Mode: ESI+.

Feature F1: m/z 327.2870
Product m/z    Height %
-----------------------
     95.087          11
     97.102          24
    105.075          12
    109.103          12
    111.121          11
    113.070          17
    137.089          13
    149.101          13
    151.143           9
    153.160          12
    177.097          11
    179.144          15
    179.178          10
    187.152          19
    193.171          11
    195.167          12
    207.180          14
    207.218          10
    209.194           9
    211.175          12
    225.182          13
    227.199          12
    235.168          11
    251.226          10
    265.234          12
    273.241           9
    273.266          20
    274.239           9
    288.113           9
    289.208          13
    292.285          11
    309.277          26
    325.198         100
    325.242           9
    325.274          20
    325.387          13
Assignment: Tentative composition C20H39O3+. Another ion of the same compound would help confirm this. Much of the strong signal is not assigned to this ion. It comes off at 438 s.

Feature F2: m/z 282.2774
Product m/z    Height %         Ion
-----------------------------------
     81.069           1     C6H9+
     83.088           2
     93.074           1
     95.080           1
     97.065           1    C6H9O+
     97.098           1
    100.059           1
    109.081           1
    111.118           2    C8H15+
    114.091           3  C6H12NO+
    121.098           1
    123.120           2
    125.132           2    C9H17+
    128.107           1  C7H14NO+
    135.119           2
    139.111           2   C9H15O+
    141.131           1
    149.132           3   C11H17+
    153.128           2  C10H17O+
    163.147           2
    167.134           1
    170.156           1
    177.167           2
    184.167           1
    192.120           1
    195.170           1
    198.174           1
    240.230           1 C15H30NO+ loss of C3H6
    247.198           1
    247.241           7 C18H31+ loss of H2O + NH3
    248.243           2
    263.237           3
    265.216           2
    265.252          12 C18H33O+ loss of NH3
    266.254           2
    282.277         100 C18H36NO+ (precursor)
Assignment: Probably FA 18:1 amide, C18H35NO, as [M+H]+. It comes off at 435 s.

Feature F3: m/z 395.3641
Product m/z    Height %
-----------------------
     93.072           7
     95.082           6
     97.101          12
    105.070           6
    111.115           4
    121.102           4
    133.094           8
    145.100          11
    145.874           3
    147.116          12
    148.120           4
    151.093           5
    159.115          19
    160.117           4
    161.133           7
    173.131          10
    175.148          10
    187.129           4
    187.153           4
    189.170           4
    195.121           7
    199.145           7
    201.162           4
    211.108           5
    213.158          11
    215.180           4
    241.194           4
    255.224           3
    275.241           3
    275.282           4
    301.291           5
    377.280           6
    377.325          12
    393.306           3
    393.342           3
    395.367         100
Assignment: Tentative composition C29H47+. This scan alone may not settle the call. It comes off at 421 s.

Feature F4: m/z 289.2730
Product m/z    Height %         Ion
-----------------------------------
     89.041          12
     89.061          29
    107.070         100  C4H11O3+
    108.076          24
    127.144          12
    135.073           9
    141.159           8
    164.149           7
    217.072           7
    227.248           9
    229.227           6
    249.143           8
Assignment: C17H37O3+; most likely C17H36O3 as [M+H]+. No structure assigned. This scan alone may not settle the call. It comes off at 416 s.

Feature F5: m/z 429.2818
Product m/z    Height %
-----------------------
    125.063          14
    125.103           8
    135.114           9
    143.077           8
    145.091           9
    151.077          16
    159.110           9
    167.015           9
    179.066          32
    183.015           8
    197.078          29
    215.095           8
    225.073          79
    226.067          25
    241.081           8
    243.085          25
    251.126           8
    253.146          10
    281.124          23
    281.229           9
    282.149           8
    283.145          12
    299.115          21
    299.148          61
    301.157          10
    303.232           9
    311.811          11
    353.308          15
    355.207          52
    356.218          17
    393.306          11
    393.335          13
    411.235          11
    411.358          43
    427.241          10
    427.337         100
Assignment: Ion formula C23H41O7+; adduct and structure open. This scan alone may not settle the call. Much of the strong signal is not assigned to this ion. It comes off at 427 s.

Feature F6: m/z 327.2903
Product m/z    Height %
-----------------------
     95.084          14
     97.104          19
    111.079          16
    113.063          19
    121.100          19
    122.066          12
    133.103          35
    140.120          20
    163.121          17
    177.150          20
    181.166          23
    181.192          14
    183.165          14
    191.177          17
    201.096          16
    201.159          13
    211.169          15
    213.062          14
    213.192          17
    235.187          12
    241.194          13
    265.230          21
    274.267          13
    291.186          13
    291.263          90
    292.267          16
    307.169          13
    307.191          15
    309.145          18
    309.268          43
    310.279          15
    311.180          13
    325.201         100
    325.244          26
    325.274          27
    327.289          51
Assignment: Tentative composition C20H39O3+. Another ion of the same compound would help confirm this. Much of the strong signal is not assigned to this ion. It comes off at 437 s.

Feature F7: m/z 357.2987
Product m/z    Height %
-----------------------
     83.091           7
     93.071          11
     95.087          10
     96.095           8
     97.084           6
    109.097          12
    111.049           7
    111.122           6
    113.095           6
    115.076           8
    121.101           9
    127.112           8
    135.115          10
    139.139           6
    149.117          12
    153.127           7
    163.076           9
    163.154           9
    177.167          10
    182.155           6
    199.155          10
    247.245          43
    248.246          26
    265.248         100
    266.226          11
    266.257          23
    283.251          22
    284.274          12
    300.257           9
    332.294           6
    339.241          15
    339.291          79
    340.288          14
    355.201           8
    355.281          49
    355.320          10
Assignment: Ion formula C21H41O4+; adduct and structure open. Much of the strong signal is not assigned to this ion. It comes off at 437 s.

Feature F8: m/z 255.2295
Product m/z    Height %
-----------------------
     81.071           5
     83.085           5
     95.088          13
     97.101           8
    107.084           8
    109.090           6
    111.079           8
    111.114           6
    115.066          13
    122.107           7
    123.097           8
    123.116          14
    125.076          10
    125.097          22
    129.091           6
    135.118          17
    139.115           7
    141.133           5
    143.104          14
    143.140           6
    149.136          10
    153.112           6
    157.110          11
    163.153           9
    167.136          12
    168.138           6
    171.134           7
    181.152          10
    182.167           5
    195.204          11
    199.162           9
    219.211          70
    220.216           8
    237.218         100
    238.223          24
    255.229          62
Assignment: Ion formula C16H31O2+; adduct and structure open. It comes off at 429 s.

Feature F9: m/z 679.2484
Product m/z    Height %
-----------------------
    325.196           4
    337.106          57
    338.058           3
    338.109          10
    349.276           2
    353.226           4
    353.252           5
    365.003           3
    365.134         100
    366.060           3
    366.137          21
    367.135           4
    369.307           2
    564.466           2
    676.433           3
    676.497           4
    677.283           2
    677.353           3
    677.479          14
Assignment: Formula candidates: C29H43O18+ (score 0.09, explains 73%). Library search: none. It comes off at 429 s.

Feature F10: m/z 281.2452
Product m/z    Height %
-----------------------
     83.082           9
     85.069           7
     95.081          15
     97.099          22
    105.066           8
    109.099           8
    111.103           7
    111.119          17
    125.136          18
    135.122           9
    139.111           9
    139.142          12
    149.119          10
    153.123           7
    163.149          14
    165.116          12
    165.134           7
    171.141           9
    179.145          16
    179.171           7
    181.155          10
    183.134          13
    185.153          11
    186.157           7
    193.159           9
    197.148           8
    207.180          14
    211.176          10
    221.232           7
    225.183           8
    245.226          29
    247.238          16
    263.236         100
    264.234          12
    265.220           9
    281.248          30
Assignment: Ion formula C18H33O2+; adduct and structure open. Much of the strong signal is not assigned to this ion. It comes off at 439 s.

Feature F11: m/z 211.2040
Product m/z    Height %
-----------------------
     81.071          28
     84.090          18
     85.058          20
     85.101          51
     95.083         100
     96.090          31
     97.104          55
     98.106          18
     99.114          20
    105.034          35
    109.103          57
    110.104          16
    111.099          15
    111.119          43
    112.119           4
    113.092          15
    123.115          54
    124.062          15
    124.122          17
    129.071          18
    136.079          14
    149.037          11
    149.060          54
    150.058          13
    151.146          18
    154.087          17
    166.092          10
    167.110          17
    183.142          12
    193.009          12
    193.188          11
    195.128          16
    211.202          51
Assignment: Fragments with one fitting formula: 85.101 C6H13+. No confident formula. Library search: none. It comes off at 417 s.

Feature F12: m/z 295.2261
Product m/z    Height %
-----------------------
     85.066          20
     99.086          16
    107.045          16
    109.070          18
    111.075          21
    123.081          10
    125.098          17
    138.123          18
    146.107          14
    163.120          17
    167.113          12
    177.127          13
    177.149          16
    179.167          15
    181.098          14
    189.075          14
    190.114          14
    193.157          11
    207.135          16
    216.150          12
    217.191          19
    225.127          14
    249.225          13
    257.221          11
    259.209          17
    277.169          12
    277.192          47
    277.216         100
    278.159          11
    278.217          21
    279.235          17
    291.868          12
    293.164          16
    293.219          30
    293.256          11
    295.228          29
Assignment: Tentative composition C18H31O3+. Much of the strong signal is not assigned to this ion. It comes off at 436 s.

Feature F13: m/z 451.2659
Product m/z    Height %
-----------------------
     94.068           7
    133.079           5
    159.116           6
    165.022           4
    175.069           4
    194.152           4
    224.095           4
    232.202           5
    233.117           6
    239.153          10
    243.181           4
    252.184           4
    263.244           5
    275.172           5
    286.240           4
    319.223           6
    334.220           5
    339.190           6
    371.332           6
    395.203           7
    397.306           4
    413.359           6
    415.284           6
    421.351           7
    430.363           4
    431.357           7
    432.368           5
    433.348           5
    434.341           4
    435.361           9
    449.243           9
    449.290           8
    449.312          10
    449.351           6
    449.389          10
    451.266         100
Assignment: Tentative composition C23H40NaO7+. Another ion of the same compound would help confirm this. It comes off at 428 s.

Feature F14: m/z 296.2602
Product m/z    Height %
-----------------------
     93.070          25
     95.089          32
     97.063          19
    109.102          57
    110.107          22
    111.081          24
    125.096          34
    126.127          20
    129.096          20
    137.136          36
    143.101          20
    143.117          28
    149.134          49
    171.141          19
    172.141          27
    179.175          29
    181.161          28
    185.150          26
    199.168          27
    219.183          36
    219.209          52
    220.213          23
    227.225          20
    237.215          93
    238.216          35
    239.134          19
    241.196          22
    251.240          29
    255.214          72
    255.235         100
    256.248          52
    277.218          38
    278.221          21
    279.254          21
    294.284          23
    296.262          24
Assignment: Tentative composition C18H34NO2+. This scan alone may not settle the call. Much of the strong signal is not assigned to this ion. It comes off at 427 s.

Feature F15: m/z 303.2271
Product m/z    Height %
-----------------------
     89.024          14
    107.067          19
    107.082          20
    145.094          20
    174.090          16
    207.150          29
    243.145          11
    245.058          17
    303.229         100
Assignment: Ion formula C18H32NaO2+; adduct and structure open. Another ion of the same compound would help confirm this. It comes off at 441 s.

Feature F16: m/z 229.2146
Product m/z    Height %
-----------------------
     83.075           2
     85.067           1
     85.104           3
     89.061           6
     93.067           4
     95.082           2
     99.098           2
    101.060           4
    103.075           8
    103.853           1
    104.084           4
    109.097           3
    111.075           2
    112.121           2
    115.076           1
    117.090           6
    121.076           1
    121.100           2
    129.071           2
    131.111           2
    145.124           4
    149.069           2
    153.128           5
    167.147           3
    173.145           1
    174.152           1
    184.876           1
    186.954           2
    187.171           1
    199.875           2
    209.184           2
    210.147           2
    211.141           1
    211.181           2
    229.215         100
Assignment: Tentative composition C14H29O2+. It comes off at 417 s.

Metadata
Source given for the study: environmental samples
Instrument: maXis
Sample metadata: material: soil swab near human cadaver; setting: semi-arid steppe facility; treatment: cadaver decomposition; method: reverse phase C18, positive ESI, maXis II
Dataset: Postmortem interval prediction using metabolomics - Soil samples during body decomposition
